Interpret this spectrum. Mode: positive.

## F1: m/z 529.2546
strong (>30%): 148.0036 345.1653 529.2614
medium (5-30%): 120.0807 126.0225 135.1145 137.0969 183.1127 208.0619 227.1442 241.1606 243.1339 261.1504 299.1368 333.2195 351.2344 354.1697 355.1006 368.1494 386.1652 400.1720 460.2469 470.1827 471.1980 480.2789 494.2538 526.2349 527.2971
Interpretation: Tentative composition C23H42N2NaO8S+. Another ion of the same compound would help confirm this. Elutes at 4.1 min.

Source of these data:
Sample origin: Acinonyx jubatus
Acquired on: maXis
Preparation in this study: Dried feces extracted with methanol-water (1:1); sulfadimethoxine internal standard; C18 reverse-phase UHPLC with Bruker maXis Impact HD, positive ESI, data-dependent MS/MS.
Sample: treatment: original diet (Special Beef); method: C18 positive ESI maXis; health: healthy; material: feces
Data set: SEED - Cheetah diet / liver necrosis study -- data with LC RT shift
